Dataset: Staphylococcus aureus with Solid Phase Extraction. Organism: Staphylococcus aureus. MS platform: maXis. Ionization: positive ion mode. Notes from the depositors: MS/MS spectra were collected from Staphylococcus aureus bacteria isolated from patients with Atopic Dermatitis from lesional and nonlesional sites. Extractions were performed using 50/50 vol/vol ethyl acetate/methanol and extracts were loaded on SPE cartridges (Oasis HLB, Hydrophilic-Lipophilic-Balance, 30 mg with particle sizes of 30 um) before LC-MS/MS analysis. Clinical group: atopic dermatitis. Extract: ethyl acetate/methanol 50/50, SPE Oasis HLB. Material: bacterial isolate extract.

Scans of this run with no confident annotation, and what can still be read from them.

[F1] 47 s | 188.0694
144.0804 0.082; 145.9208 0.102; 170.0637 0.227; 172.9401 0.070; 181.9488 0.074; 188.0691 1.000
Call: Ion formula probably C11H10NO2+.

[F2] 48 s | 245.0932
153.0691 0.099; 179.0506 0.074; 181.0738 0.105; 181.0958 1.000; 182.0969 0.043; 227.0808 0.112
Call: Losses from the precursor: H2O to 227.0808. Tentative formulas, best first: C13H13N2O3+, score 0.34; C10H17N2O3S+, score 0.29.

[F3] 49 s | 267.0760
176.0591 0.047; 191.1764 0.140; 203.0589 0.125 [C9H12N2NaS+ (loss of CH2O2 + H2O)]; 203.0766 0.109 [C9H12N2NaO2+ (loss of CH4OS)]; 252.0601 0.021; 263.0553 0.109; 267.0755 1.000 [C10H16N2NaO3S+ precursor]
Call: Ion C10H16N2NaO3S+, likely [M+Na]+ of C10H16N2O3S; structure open. Another ion of the same compound would help confirm this.

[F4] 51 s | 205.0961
144.0776 0.040; 146.0618 0.082; 159.0894 0.035; 161.0752 0.050; 170.0602 0.074 [C11H8NO+ (loss of H2O + NH3)]; 184.0022 0.030; 186.0434 0.053; 188.0179 0.040; 188.0703 1.000 [C11H10NO2+ (loss of NH3)]; 189.0747 0.119; 205.0964 0.177 [C11H13N2O2+ precursor]
Call: [M+H]+ of C11H12N2O2, probably Tryptophan, NC(Cc1c[nH]c2ccccc12)C(=O)O. Class: Indoles and derivatives. This scan alone may not settle the call.
Chance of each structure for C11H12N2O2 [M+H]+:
  Tryptophan, NC(Cc1c[nH]c2ccccc12)C(=O)O 87%
  other 13%

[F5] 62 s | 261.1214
136.0763 0.275 [C8H10NO+ (loss of C6H7NO2)]; 203.0282 0.254; 261.1242 1.000 [C14H17N2O3+ precursor]
Call: Ion formula probably C14H17N2O3+. This scan alone may not settle the call.

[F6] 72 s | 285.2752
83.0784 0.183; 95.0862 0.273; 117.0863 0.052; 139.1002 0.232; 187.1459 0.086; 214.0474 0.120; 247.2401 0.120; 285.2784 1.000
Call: Ion formula probably C18H37O2+. This scan alone may not settle the call.

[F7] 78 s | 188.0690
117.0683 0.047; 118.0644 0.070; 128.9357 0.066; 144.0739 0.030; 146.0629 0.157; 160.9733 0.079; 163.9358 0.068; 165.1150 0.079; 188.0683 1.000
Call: Ion formula probably C11H10NO2+.

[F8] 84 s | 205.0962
144.0786 0.033; 146.0612 0.125 [C9H8NO+ (loss of C2H5NO)]; 188.0701 1.000 [C11H10NO2+ (loss of NH3)]; 189.0727 0.165; 205.0961 0.321 [C11H13N2O2+ precursor]
Call: [M+H]+ of C11H12N2O2, probably Tryptophan, NC(Cc1c[nH]c2ccccc12)C(=O)O. This scan alone may not settle the call.
Chance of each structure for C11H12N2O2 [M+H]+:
  Tryptophan, NC(Cc1c[nH]c2ccccc12)C(=O)O 72%
  other 28%

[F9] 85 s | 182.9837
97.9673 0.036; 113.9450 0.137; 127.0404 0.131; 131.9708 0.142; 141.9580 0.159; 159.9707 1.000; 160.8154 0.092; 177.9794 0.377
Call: Likely inorganic or metal-containing ion.

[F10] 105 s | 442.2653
116.0664 0.131; 173.1275 0.153 [C8H17N2O2+]; 197.1274 0.577 [C10H17N2O2+]; 227.1034 0.182; 230.1146 1.000; 230.8408 0.096; 244.1281 0.554 [C10H18N3O4+ (loss of C10H18N2O2)]; 246.1142 0.105; 305.1131 0.083; 313.2111 0.124 [C16H29N2O4+ (loss of C4H7N3O2)]; 326.1687 0.140 [C15H24N3O5+ (loss of C5H12N2O)]; 327.1705 0.089 [C19H23N2O3+ (loss of CH13N3O3)]; 361.0481 0.096; 423.2174 0.137; 442.2648 0.510 [C20H36N5O6+ precursor]
Call: Ion C20H36N5O6+, likely [M+H]+ of C20H35N5O6; structure open. This scan alone may not settle the call.
Chance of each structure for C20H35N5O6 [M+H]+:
  CCC(C)C(N)C(=O)NC(C(=O)N1CCCC1C(=O)NC(CC(N)=O)C(=O)O)C(C)C (in silico) 7%
  CC(C)CC(N)C(=O)NC(C(=O)N1CCCC1C(=O)NC(CC(N)=O)C(=O)O)C(C)C (in silico) 3%
  other 90%

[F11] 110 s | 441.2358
116.0743 0.057; 117.0738 0.111; 169.1352 0.236; 170.1346 0.075; 181.0969 0.057 [C9H13N2O2+]; 197.1234 0.238 [C5H17N4O4+]; 198.1313 0.085; 201.1174 0.076; 227.0994 0.191; 228.1111 0.056 [C13H14N3O+]; 231.1118 0.078 [C13H15N2O2+]; 235.8672 0.057; 245.1128 0.166 [C10H17N2O5+ (loss of C10H16N2O2)]; 261.1329 0.095; 326.1747 0.331; 327.1651 0.057 [C14H23N4O5+ (loss of C6H10O2)]; 327.1890 0.060; 335.1721 0.053 [C16H23N4O4+ (loss of C4H10O3)]; 394.0624 0.069; 424.2274 0.056; 425.0297 0.062; 441.2330 1.000 [C20H33N4O7+ precursor]
Call: Ion C20H33N4O7+, likely [M+H]+ of C20H32N4O7; structure open. This scan alone may not settle the call.

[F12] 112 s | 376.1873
208.1470 0.042; 229.0466 0.067; 233.1288 0.479 [C13H17N2O2+ (loss of C6H9NO3)]; 234.1325 0.076; 245.0912 0.048 [C13H13N2O3+ (loss of C6H13NO2)]; 261.1220 1.000 [C14H17N2O3+ (loss of C5H9NO2)]; 262.1286 0.076; 263.1241 0.095; 271.1085 0.094 [C15H15N2O3+ (loss of C4H11NO2)]; 279.1293 0.101; 279.3380 0.053; 294.9912 0.057; 333.1489 0.071; 335.0807 0.084; 353.0602 0.126; 376.1851 0.658 [C19H26N3O5+ precursor]
Call: Tentatively Pro-Tyr-Pro, O=C(NC(Cc1ccc(O)cc1)C(=O)N1CCCC1C(=O)O)C1CCCN1 or a related isomer (C19H25N3O5, [M+H]+).
Chance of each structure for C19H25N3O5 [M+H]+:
  Pro-Tyr-Pro, O=C(NC(Cc1ccc(O)cc1)C(=O)N1CCCC1C(=O)O)C1CCCN1 69%
  other 31%

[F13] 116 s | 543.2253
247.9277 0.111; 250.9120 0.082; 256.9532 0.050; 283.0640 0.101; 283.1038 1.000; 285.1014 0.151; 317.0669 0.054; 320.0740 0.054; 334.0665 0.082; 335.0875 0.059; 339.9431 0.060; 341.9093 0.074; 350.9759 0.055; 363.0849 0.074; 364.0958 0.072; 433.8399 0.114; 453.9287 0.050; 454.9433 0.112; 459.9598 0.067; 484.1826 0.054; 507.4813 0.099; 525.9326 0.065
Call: Ion formula C28H32N4NaO6+; adduct and structure open. This scan alone may not settle the call.

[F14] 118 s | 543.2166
159.0945 0.049; 172.9594 0.072; 227.8580 0.065; 262.1359 0.043; 282.9156 0.039; 283.0565 0.051; 283.1041 1.000; 284.0710 0.066 [C19H10NO2+]; 284.1053 0.211; 285.1020 0.129; 299.0645 0.045; 344.9346 0.038; 358.1479 0.044; 363.0883 0.035; 415.0301 0.038; 436.9206 0.036; 452.9839 0.071; 453.9420 0.041; 498.4842 0.027; 522.8972 0.059; 525.9249 0.047
Call: Ion formula C28H32N4NaO6+; adduct and structure open. This scan alone may not settle the call.

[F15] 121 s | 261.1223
98.0571 0.014; 107.0496 0.062 [C7H7O+ (loss of C7H10N2O2)]; 119.0445 0.013 [C3H7N2O3+ (loss of C11H10)]; 136.0761 0.103 [C8H10NO+ (loss of C6H7NO2)]; 147.0424 0.016 [C9H7O2+ (loss of C5H10N2O)]; 154.0470 0.013; 154.0759 0.021; 155.0792 0.031 [C7H11N2O2+ (loss of C7H6O)]; 156.0874 0.014; 157.0722 0.015; 164.0675 0.011; 178.8944 0.013; 187.0770 0.014; 188.9471 0.011; 219.1087 0.028; 233.1309 0.020; 234.1331 0.011; 237.1182 0.011; 240.1499 0.011; 242.1341 0.013; 243.2393 0.008; 261.1237 1.000 [C14H17N2O3+ precursor]
Call: [M+H]+ of C14H16N2O3; probably cyclo(tyrosyl-prolyl), O=C1NC(Cc2ccc(O)cc2)C(=O)N2CCCC12 or a near isomer. This scan alone may not settle the call.
Chance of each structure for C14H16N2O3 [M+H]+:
  cyclo(tyrosyl-prolyl), O=C1NC(Cc2ccc(O)cc2)C(=O)N2CCCC12 85%
  other 15%

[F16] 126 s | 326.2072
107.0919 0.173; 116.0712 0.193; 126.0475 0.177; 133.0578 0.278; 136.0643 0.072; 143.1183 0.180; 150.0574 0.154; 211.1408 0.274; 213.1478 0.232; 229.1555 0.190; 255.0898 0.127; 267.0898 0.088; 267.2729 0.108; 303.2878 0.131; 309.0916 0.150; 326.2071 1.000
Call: Ion formula probably C16H28N3O4+. This scan alone may not settle the call.

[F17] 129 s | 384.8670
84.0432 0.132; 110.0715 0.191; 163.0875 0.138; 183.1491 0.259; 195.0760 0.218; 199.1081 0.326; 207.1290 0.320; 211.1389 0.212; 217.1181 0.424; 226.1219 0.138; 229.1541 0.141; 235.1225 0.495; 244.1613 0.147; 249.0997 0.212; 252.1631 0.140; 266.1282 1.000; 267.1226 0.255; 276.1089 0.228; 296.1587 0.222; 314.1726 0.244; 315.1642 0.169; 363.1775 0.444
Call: No confident match or formula.

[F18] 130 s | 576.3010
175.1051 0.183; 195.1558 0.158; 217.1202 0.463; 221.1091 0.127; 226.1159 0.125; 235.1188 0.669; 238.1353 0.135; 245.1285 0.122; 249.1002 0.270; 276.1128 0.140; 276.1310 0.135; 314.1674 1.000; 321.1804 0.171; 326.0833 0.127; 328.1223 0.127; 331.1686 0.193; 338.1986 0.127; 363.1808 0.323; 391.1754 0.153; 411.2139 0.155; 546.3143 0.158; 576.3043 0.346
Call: Not annotated.

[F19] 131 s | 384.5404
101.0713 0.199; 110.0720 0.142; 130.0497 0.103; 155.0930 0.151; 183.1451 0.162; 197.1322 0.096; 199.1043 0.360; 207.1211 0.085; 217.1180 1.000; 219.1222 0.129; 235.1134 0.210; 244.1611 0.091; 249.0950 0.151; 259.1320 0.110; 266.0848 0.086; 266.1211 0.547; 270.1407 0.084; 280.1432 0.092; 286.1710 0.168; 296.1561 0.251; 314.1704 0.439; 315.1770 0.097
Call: By mass alone: 101.0713 C4H9N2O+.

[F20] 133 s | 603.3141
127.1100 0.014; 136.0730 0.030; 147.0791 0.016 [C10H11O+]; 164.0742 0.024; 169.1182 0.029 [C6H13N6+]; 197.1267 0.089 [C10H17N2O2+]; 198.1304 0.031; 215.1171 0.016 [C13H15N2O+]; 227.0990 0.014; 233.1011 0.022; 233.1312 0.047 [C18H17+]; 235.1461 0.018 [C18H19+]; 244.1268 0.396; 245.1316 0.031; 261.1255 0.030 [C19H17O+]; 265.1274 0.017; 276.9953 0.017; 339.2245 0.016; 360.1956 0.029 [C24H26NO2+]; 407.1894 0.062; 457.2281 0.014; 603.3145 1.000 [C29H43N6O8+ precursor]
Call: [M+H]+ of C29H42N6O8; probably CC(C)C(N)C(=O)N1CCCC1C(=O)NC(Cc1ccc(O)cc1)C(=O)N1CCCC1C(=O)NC(CCC(N)=O)C(=O)O or a near isomer. Class: Polypeptides.
Chance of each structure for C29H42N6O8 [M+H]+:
  CC(C)C(N)C(=O)N1CCCC1C(=O)NC(Cc1ccc(O)cc1)C(=O)N1CCCC1C(=O)NC(CCC(N)=O)C(=O)O 75%
  other 25%

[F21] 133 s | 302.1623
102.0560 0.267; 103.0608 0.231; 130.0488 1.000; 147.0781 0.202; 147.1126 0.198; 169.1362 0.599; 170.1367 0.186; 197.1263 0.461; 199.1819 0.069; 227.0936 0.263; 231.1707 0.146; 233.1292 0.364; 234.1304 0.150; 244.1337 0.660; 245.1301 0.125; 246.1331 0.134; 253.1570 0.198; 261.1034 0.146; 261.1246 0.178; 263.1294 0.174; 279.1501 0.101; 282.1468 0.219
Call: Ion formula probably C14H24NO6+. This scan alone may not settle the call. Some main peaks are unassigned, so the spectrum may be mixed.

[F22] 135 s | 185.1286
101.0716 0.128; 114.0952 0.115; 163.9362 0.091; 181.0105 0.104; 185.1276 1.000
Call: Ion formula probably C9H17N2O2+.
